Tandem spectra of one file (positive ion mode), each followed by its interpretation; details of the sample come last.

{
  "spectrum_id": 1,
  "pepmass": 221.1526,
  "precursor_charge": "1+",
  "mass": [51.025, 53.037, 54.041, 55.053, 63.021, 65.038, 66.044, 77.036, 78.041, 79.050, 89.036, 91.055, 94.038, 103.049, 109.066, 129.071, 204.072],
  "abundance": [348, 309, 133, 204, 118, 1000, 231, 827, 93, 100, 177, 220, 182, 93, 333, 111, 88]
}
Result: Tentative composition C14H21O2+. Some main peaks are unassigned, so the spectrum may be mixed. It comes off at 2.5 min.

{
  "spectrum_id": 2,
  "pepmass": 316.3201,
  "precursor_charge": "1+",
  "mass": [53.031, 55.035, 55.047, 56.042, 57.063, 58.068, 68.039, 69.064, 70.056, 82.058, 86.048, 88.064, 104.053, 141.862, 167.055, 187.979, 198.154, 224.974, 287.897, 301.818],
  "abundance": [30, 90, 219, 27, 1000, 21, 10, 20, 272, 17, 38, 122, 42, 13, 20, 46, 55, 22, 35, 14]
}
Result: The ion is C19H42NO2+. This scan alone may not settle the call. Some main peaks are unassigned, so the spectrum may be mixed. It comes off at 2.4 min.

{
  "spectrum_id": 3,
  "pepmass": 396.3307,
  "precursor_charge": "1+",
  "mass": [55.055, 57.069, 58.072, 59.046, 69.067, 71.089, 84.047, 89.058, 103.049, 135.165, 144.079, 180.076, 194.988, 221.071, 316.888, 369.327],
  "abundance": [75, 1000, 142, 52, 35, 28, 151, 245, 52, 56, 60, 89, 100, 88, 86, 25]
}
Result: Likely formula C20H42O6 ([M+NH4]+, ion C20H46NO6+). This scan alone may not settle the call. It comes off at 2.4 min.
Chance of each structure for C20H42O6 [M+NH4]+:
2-[2-[2-[2-(2-decoxyethoxy)ethoxy]ethoxy]ethoxy]ethanol, CCCCCCCCCCOCCOCCOCCOCCOCCO 0.27
2-[2-[12-[2-(2-hydroxyethoxy)ethoxy]dodecoxy]ethoxy]ethanol, OCCOCCOCCCCCCCCCCCCOCCOCCO 0.06
something else 0.67
Peak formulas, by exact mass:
m/z 55.055 C4H7+
m/z 57.069 C4H9+
m/z 89.058 C4H9O2+

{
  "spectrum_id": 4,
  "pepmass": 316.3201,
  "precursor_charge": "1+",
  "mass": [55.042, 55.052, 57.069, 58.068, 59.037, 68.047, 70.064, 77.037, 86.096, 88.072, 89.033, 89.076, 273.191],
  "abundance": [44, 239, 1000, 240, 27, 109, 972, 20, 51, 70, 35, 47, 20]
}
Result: [M+H]+ of C19H41NO2; a weak lead is 2-[2-hydroxyethyl(pentadecyl)amino]ethanol, CCCCCCCCCCCCCCCN(CCO)CCO or something close to it. Class: Organonitrogen compounds. It comes off at 2.4 min.
Chance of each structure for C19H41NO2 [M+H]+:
2-[2-hydroxyethyl(pentadecyl)amino]ethanol, CCCCCCCCCCCCCCCN(CCO)CCO 0.56
something else 0.44
Peak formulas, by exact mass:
m/z 55.052 C4H7+
m/z 57.069 C4H9+
m/z 70.064 C4H8N+
m/z 86.096 C5H12N+

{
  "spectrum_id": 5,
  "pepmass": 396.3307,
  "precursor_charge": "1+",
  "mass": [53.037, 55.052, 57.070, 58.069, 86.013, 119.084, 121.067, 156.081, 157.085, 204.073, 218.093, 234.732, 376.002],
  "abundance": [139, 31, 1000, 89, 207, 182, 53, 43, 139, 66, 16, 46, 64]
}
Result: Likely formula C20H42O6 ([M+NH4]+, ion C20H46NO6+). This scan alone may not settle the call. It comes off at 2.4 min.
Chance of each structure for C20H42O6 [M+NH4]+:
2-[2-[2-[2-(2-decoxyethoxy)ethoxy]ethoxy]ethoxy]ethanol, CCCCCCCCCCOCCOCCOCCOCCOCCO 0.27
2-[2-[12-[2-(2-hydroxyethoxy)ethoxy]dodecoxy]ethoxy]ethanol, OCCOCCOCCCCCCCCCCCCOCCOCCO 0.06
something else 0.67
Peak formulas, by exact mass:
m/z 53.037 C4H5+
m/z 57.070 C4H9+
m/z 119.084 C9H11+
m/z 157.085 C8H13O3+

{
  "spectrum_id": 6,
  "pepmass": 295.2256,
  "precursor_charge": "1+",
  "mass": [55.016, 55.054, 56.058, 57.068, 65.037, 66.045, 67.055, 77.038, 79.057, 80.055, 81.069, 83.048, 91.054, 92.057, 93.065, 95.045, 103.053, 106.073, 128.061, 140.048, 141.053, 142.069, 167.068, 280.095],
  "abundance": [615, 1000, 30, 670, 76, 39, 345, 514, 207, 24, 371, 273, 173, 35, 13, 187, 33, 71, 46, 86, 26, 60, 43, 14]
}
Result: Likely formula C18H30O3 ([M+H]+, ion C18H31O3+). It comes off at 2.4 min.
Peak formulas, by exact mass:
m/z 55.016 C3H3O+
m/z 55.054 C4H7+
m/z 57.068 C4H9+
m/z 65.037 C5H5+
m/z 67.055 C5H7+
m/z 77.038 C6H5+
m/z 81.069 C6H9+
m/z 83.048 C5H7O+
m/z 91.054 C7H7+
m/z 167.068 C9H11O3+ (loss of C9H20)

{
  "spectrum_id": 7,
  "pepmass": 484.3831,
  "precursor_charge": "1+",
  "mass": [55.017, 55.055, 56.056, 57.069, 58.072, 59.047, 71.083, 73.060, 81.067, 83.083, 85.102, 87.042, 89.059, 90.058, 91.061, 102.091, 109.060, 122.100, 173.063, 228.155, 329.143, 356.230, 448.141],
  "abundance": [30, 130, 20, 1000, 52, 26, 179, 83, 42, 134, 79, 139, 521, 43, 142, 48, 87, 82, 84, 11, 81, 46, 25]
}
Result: [M+NH4]+ of C24H50O8; a weak lead is CCCCCCCCCCOCCOCCOCCOCCOCCOCCOCCO or something close to it. Class: Organooxygen compounds. This scan alone may not settle the call. It comes off at 2.4 min.
Chance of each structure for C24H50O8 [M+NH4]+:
CCCCCCCCCCOCCOCCOCCOCCOCCOCCOCCO 0.54
CC(C)CCCCCCCOCCOCCOCCOCCOCCOCCOCCO 0.03
something else 0.43
Peak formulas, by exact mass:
m/z 55.055 C4H7+
m/z 57.069 C4H9+
m/z 85.102 C6H13+
m/z 89.059 C4H9O2+
m/z 356.230 C15H34NO8+ (loss of C9H20)

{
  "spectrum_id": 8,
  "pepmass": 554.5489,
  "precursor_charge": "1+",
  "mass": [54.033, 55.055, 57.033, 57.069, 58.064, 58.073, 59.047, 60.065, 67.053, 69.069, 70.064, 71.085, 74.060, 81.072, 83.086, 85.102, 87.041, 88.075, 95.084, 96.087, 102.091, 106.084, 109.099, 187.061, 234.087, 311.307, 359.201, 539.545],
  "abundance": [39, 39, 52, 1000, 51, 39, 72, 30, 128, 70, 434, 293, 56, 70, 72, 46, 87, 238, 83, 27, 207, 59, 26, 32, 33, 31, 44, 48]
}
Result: Tentative composition C35H72NO3+. It comes off at 2.4 min.
Peak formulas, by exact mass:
m/z 57.033 C3H5O+
m/z 57.069 C4H9+
m/z 67.053 C5H7+
m/z 69.069 C5H9+
m/z 71.085 C5H11+
m/z 83.086 C6H11+
m/z 85.102 C6H13+
m/z 95.084 C7H11+

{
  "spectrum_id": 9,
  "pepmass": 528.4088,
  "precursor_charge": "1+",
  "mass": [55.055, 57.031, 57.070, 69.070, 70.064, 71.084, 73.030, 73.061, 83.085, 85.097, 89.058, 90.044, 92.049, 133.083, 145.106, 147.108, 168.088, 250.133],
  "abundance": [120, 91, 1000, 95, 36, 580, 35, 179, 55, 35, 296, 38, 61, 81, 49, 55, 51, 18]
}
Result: [M+NH4]+ of C26H54O9; a weak lead is CCCCCCCCCCOCCOCCOCCOCCOCCOCCOCCOCCO or something close to it. This scan alone may not settle the call. It comes off at 2.4 min.
Chance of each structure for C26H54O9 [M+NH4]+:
CCCCCCCCCCOCCOCCOCCOCCOCCOCCOCCOCCO 0.62
something else 0.38
Peak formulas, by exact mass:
m/z 55.055 C4H7+
m/z 57.070 C4H9+
m/z 69.070 C5H9+
m/z 83.085 C6H11+

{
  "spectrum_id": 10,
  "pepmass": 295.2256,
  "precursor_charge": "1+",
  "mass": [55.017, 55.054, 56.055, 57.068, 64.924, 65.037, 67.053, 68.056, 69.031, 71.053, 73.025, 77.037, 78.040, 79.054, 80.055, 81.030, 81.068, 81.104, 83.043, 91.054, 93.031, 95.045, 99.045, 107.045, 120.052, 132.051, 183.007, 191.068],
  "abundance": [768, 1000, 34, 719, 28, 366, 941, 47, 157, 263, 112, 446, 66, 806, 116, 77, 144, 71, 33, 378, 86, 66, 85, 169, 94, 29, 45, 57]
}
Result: Likely formula C18H30O3 ([M+H]+, ion C18H31O3+). It comes off at 2.4 min.
Peak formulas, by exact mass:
m/z 55.017 C3H3O+
m/z 55.054 C4H7+
m/z 57.068 C4H9+
m/z 65.037 C5H5+
m/z 67.053 C5H7+
m/z 77.037 C6H5+
m/z 79.054 C6H7+
m/z 91.054 C7H7+
m/z 99.045 C5H7O2+ (loss of C13H24O)

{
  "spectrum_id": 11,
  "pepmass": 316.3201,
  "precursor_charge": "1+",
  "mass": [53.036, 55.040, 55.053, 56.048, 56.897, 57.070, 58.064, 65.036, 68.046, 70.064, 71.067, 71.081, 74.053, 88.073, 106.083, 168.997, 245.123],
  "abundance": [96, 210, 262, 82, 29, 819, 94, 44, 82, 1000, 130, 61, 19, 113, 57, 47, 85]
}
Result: [M+H]+ of C19H41NO2; a weak lead is 2-[2-hydroxyethyl(pentadecyl)amino]ethanol, CCCCCCCCCCCCCCCN(CCO)CCO or something close to it. Class: Organonitrogen compounds. It comes off at 2.4 min.
Chance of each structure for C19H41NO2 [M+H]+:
2-[2-hydroxyethyl(pentadecyl)amino]ethanol, CCCCCCCCCCCCCCCN(CCO)CCO 0.54
something else 0.46
Peak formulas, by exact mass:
m/z 55.053 C4H7+
m/z 57.070 C4H9+
m/z 58.064 C3H8N+
m/z 70.064 C4H8N+

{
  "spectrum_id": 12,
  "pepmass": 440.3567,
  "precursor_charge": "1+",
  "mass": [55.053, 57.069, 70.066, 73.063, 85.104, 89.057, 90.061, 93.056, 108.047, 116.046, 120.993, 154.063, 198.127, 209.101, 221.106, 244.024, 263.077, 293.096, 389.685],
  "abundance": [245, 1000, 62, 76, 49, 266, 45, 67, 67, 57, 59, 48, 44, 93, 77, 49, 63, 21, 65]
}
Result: Likely formula C22H46O7 ([M+NH4]+, ion C22H50NO7+). Class: Organooxygen compounds. It comes off at 2.4 min.
Chance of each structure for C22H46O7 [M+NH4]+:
CCCCCCCCCCOCCOCCOCCOCCOCCOCCO 0.50
something else 0.50
Peak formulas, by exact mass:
m/z 55.053 C4H7+
m/z 57.069 C4H9+
m/z 73.063 C4H9O+
m/z 93.056 C3H9O3+
m/z 209.101 C8H17O6+

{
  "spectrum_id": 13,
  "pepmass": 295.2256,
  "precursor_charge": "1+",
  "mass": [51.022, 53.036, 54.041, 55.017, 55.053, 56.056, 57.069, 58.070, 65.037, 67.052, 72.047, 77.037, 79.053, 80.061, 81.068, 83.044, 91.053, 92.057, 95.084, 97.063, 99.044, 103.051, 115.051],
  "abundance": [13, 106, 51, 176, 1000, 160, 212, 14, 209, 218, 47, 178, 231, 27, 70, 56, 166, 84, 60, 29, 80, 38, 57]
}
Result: Likely formula C18H30O3 ([M+H]+, ion C18H31O3+). It comes off at 2.4 min.
Peak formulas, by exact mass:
m/z 55.017 C3H3O+
m/z 55.053 C4H7+
m/z 57.069 C4H9+
m/z 65.037 C5H5+
m/z 67.052 C5H7+
m/z 77.037 C6H5+
m/z 79.053 C6H7+
m/z 91.053 C7H7+
m/z 95.084 C7H11+
m/z 99.044 C5H7O2+ (loss of C13H24O)

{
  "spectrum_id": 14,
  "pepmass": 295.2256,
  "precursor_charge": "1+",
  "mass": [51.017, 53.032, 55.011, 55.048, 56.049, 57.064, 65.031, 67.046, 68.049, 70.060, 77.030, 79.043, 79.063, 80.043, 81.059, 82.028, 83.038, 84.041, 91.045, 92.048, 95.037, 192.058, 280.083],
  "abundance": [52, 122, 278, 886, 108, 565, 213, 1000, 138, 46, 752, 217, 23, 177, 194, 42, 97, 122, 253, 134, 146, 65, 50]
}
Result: Tentative composition C18H31O3+. This scan alone may not settle the call. Some main peaks are unassigned, so the spectrum may be mixed. It comes off at 2.4 min.

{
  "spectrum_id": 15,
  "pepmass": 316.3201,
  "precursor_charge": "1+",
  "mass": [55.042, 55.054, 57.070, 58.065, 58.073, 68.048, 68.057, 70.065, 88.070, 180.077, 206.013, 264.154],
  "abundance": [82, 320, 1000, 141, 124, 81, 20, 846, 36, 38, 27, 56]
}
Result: [M+H]+ of C19H41NO2; a weak lead is 2-[2-hydroxyethyl(pentadecyl)amino]ethanol, CCCCCCCCCCCCCCCN(CCO)CCO or something close to it. Class: Organonitrogen compounds. It comes off at 2.4 min.
Chance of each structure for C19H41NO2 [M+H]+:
2-[2-hydroxyethyl(pentadecyl)amino]ethanol, CCCCCCCCCCCCCCCN(CCO)CCO 0.56
something else 0.44
Peak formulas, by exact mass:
m/z 55.054 C4H7+
m/z 57.070 C4H9+
m/z 58.065 C3H8N+
m/z 68.048 C4H6N+
m/z 70.065 C4H8N+

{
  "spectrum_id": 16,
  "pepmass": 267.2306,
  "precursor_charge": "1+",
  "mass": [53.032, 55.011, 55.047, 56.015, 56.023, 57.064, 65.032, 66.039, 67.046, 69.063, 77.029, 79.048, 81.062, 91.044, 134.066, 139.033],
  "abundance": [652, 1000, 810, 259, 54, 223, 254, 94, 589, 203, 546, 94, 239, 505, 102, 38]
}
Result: Tentative composition C17H31O2+. Another ion of the same compound would help confirm this. Some main peaks are unassigned, so the spectrum may be mixed. It comes off at 2.4 min.

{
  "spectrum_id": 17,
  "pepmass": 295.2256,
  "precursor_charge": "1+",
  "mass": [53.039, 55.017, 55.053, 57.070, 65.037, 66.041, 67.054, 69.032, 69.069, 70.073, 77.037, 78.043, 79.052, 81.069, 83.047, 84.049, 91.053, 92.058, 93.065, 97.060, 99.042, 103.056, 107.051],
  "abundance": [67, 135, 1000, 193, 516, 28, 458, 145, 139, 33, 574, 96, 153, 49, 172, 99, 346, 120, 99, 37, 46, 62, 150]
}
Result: Likely formula C18H30O3 ([M+H]+, ion C18H31O3+). It comes off at 2.4 min.
Peak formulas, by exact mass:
m/z 53.039 C4H5+
m/z 55.017 C3H3O+
m/z 55.053 C4H7+
m/z 57.070 C4H9+
m/z 67.054 C5H7+
m/z 69.032 C4H5O+
m/z 69.069 C5H9+
m/z 77.037 C6H5+
m/z 81.069 C6H9+
m/z 91.053 C7H7+
m/z 99.042 C5H7O2+ (loss of C13H24O)

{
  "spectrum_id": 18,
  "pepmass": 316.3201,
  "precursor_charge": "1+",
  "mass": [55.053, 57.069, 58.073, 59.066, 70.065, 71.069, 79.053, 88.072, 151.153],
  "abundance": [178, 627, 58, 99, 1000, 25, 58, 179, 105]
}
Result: [M+H]+ of C19H41NO2; a weak lead is 2-[2-hydroxyethyl(pentadecyl)amino]ethanol, CCCCCCCCCCCCCCCN(CCO)CCO or something close to it. Class: Organonitrogen compounds. It comes off at 2.4 min.
Chance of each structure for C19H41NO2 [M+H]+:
2-[2-hydroxyethyl(pentadecyl)amino]ethanol, CCCCCCCCCCCCCCCN(CCO)CCO 0.54
something else 0.46
Peak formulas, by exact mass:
m/z 55.053 C4H7+
m/z 57.069 C4H9+
m/z 70.065 C4H8N+
m/z 79.053 C6H7+

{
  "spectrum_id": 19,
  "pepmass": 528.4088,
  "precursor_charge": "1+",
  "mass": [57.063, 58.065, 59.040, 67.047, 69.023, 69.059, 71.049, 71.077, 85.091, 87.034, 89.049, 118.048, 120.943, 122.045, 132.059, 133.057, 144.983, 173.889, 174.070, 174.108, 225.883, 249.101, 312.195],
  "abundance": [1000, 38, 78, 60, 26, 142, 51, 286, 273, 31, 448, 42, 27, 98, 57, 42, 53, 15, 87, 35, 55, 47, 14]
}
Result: Tentative composition C26H58NO9+. This scan alone may not settle the call. Some main peaks are unassigned, so the spectrum may be mixed. It comes off at 2.4 min.

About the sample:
Sample origin: Antarctic bacteria
Acquired on: Agilent QTOF
Study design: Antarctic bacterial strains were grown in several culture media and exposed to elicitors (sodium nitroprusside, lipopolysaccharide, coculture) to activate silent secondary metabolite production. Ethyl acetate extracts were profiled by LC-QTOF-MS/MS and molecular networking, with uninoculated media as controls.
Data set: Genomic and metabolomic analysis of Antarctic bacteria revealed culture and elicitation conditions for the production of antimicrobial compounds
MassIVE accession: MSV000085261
